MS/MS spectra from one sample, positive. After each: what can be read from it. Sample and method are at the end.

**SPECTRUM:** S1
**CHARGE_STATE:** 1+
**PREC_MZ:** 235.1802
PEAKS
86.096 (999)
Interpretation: Ion C14H23N2O+, likely [M+H]+ of C14H22N2O; structure open. This scan alone may not settle the call. Estimated probability 0.92. Eluted at 5.0 min. CE 35.

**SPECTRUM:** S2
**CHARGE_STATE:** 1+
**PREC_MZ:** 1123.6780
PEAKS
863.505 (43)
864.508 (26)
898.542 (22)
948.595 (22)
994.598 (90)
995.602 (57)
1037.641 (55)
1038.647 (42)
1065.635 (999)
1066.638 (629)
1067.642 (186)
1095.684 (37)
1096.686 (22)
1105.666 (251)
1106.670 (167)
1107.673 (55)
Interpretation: Mass differences fit H2O to 1105.666. Main product ions: 1105.666 C60H90N8NaO10+, 1065.635 C57H86N8NaO10+. Ion formula probably C60H92N8NaO11+. Estimated probability 0.59. Eluted at 5.3 min. CE 35.
Chance of each structure for C60H92N8O11 [M+Na]+: Aureobasidin A, CCC(C)C1NC(=O)C2CCCN2C(=O)C(Cc2ccccc2)N(C)C(=O)C(Cc2ccccc2)NC(=O)C(C(C)C)N(C)C(=O)C(C(C)CC)OC(=O)C(C(C)(C)O)N(C)C(=O)C(CC(C)C)NC(=O)C(C(C)C)N(C)C1=O (0.29) | other (0.71)

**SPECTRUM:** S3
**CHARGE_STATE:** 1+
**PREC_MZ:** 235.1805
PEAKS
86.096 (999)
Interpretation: Ion C14H23N2O+, likely [M+H]+ of C14H22N2O; structure open. This scan alone may not settle the call. Estimated probability 0.85. Eluted at 5.8 min. CE 35.

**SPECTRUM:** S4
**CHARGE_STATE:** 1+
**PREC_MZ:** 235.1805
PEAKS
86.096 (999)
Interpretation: Ion C14H23N2O+, likely [M+H]+ of C14H22N2O; structure open. This scan alone may not settle the call. Estimated probability 0.85. Eluted at 6.1 min. CE 35.

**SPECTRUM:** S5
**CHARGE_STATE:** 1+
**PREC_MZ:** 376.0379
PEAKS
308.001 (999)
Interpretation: [M+H]+ of C15H16Cl3N3O2, probably Prochloraz, CCCN(CCOc1c(Cl)cc(Cl)cc1Cl)C(=O)n1ccnc1. Class: Phenol ethers. Estimated probability 0.84. Eluted at 7.2 min. CE 35.
Chance of each structure for C15H16Cl3N3O2 [M+H]+: Prochloraz, CCCN(CCOc1c(Cl)cc(Cl)cc1Cl)C(=O)n1ccnc1 (0.84) | CC(C)N(CCOc1c(Cl)cc(Cl)cc1Cl)C(=O)n1ccnc1 (0.03) | other (0.13)

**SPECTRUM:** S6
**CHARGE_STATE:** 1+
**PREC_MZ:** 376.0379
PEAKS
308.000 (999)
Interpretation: [M+H]+ of C15H16Cl3N3O2, probably Prochloraz, CCCN(CCOc1c(Cl)cc(Cl)cc1Cl)C(=O)n1ccnc1. Class: Phenol ethers. This scan alone may not settle the call. Estimated probability 0.77. Eluted at 7.5 min. CE 35.
Chance of each structure for C15H16Cl3N3O2 [M+H]+: Prochloraz, CCCN(CCOc1c(Cl)cc(Cl)cc1Cl)C(=O)n1ccnc1 (0.77) | CC(C)N(CCOc1c(Cl)cc(Cl)cc1Cl)C(=O)n1ccnc1 (0.03) | other (0.20)

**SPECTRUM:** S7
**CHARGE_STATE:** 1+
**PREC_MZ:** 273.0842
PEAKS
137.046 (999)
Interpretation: Ion formula probably C10H9N8O2+. This scan alone may not settle the call. Estimated probability 0.80. Eluted at 7.9 min. CE 35.

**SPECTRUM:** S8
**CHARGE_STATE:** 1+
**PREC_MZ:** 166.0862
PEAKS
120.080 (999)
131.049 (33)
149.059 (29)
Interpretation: Mass differences fit CH2O2 to 120.080. C9H11NO2, seen as [M+H]+; assigned to Phenylalanine, NC(Cc1ccccc1)C(=O)O. Estimated probability 0.93. Eluted at 9.7 min. CE 35.
Chance of each structure for C9H11NO2 [M+H]+: Phenylalanine, NC(Cc1ccccc1)C(=O)O (0.93) | other (0.07)

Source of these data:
Species named by the depositors: Chlamydomonas reinhardtii
Acquired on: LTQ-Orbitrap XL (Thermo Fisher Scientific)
Sample metadata: strain: C-9; organism: Chlamydomonas reinhardtii
Data set: Chlamydomonas reinhardtii metabolite analysis
